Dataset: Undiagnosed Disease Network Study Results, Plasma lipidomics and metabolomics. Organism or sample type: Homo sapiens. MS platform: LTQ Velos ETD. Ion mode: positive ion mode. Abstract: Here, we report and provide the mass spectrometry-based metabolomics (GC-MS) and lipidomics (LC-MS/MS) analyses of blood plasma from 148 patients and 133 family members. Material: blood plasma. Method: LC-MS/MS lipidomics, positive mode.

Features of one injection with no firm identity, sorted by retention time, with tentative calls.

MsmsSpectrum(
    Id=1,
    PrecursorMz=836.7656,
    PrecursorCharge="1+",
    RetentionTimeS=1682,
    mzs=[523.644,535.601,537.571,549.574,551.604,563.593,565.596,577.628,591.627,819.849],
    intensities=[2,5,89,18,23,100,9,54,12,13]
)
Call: Ion formula C52H102NO6+; adduct and structure open. This scan alone may not settle the call.

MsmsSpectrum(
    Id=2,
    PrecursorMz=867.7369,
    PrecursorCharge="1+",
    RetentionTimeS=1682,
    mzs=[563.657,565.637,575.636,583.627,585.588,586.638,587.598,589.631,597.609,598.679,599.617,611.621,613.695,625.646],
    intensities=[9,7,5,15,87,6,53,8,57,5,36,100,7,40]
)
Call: Ion formula C54H100NaO6+; adduct and structure open. This scan alone may not settle the call.

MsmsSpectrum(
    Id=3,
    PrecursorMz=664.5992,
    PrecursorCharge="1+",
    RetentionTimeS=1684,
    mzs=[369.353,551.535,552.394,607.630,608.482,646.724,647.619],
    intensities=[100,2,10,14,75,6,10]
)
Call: Best ion formula, uncertain: C45H78NO2+. This scan alone may not settle the call.

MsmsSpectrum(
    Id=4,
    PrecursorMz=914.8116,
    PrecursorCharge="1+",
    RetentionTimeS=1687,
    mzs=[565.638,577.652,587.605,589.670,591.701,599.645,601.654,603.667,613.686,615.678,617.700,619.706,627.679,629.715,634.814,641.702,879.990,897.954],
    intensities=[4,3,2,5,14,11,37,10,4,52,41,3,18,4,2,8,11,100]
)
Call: Best ion formula, uncertain: C58H108NO6+.

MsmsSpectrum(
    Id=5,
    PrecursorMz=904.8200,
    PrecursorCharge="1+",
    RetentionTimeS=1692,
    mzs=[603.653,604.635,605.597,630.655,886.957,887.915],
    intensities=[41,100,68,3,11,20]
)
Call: Best ion formula, uncertain: C57H108NO6+. What was isolated is the M+2 isotope of that ion.

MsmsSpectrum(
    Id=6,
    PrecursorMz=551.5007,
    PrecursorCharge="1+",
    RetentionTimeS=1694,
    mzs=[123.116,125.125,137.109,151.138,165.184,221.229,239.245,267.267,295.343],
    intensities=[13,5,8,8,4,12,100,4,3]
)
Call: Ion formula C35H67O4+; adduct and structure open. This scan alone may not settle the call.

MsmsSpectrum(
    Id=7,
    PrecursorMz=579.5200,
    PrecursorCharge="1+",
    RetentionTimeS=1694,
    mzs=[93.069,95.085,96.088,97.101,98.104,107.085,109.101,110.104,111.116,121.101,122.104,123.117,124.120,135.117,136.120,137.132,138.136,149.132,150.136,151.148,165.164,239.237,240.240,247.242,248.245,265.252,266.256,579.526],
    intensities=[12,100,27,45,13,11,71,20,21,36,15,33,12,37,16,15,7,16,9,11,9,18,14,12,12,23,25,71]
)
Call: Small ions: 165.164 C12H21+, 151.148 C11H19+, 149.132 C11H17+, 137.132 C10H17+, 135.117 C10H15+, 123.117 C9H15+, 121.101 C9H13+, 111.116 C8H15+, 109.101 C8H13+, 107.085 C8H11+, 97.101 C7H13+, 95.085 C7H11+, 93.069 C7H9+. Formula: undetermined. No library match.

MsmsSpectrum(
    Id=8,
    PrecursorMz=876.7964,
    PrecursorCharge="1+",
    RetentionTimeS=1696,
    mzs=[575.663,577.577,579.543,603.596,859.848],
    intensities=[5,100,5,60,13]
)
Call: Ion formula C55H106NO6+; adduct and structure open. Class: Glycerolipids. This scan alone may not settle the call. (p = 0.95)

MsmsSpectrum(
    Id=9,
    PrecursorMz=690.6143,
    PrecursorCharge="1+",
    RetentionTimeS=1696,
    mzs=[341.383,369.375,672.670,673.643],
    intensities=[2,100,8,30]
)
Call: Best ion formula, uncertain: C47H80NO2+. This scan alone may not settle the call.

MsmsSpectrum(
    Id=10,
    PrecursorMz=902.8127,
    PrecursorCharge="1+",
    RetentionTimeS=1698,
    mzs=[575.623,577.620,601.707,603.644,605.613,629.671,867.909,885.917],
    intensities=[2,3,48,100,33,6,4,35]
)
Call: Best ion formula, uncertain: C57H108NO6+.

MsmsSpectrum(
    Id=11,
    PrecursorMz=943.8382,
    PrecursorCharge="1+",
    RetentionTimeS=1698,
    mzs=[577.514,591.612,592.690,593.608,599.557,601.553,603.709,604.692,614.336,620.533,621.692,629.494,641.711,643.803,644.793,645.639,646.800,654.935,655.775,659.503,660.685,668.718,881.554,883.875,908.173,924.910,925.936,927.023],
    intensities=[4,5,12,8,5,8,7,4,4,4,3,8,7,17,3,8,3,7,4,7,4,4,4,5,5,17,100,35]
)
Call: Best ion formula, uncertain: C59H111N2O6+. This ion alone may not settle the call.

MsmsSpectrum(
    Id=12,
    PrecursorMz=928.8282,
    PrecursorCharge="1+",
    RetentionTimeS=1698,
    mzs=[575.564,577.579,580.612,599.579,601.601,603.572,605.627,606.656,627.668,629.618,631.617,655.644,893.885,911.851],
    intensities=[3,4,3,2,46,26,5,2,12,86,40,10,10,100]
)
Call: Best ion formula, uncertain: C59H110NO6+. This scan alone may not settle the call.

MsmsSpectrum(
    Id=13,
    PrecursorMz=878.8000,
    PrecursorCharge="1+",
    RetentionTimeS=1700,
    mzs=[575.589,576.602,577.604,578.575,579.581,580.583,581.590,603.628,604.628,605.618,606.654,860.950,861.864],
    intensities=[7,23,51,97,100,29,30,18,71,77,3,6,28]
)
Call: Best ion formula, uncertain: C55H106NO6+. What was isolated is the M+2 isotope of that ion.

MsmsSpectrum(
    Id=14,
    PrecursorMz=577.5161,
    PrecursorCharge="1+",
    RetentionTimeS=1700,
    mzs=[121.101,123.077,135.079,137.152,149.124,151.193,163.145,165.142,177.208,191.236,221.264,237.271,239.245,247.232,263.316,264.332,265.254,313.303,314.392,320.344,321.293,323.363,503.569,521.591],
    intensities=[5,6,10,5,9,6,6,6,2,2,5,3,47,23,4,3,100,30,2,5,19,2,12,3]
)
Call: Ion formula C37H69O4+; adduct and structure open. This scan alone may not settle the call.

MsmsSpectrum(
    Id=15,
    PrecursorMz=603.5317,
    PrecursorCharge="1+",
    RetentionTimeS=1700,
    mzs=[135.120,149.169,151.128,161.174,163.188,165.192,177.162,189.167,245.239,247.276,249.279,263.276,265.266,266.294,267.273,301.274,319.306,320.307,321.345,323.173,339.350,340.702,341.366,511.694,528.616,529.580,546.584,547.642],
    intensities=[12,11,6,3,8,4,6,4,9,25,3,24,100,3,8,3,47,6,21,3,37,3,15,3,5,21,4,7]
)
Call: Best ion formula, uncertain: C39H71O4+.

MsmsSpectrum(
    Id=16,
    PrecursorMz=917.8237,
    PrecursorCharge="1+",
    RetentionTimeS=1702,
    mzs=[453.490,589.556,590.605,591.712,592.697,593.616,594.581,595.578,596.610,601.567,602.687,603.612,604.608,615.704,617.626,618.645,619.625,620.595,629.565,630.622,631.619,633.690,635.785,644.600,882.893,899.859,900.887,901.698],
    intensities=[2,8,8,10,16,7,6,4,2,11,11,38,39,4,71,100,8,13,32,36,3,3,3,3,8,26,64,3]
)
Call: Best ion formula, uncertain: C57H109N2O6+. This ion alone may not settle the call.

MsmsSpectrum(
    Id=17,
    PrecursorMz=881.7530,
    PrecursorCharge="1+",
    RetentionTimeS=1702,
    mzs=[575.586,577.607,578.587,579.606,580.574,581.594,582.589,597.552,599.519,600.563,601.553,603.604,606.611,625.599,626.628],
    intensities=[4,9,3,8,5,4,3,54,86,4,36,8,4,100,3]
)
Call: Ion formula C55H102NaO6+; adduct and structure open. This scan alone may not settle the call.

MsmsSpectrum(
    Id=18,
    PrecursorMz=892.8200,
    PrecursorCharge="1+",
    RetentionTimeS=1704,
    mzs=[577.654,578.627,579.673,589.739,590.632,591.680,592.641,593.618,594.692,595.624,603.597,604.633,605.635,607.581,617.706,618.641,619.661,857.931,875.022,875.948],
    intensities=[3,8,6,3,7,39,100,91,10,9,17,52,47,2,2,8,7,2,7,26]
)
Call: Ion formula C56H108NO6+; adduct and structure open. What was isolated is the M+2 isotope of that ion.

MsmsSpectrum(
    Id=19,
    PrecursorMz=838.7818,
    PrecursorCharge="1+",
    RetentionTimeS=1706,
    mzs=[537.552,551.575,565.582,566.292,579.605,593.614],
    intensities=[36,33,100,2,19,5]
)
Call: Best ion formula, uncertain: C52H104NO6+.
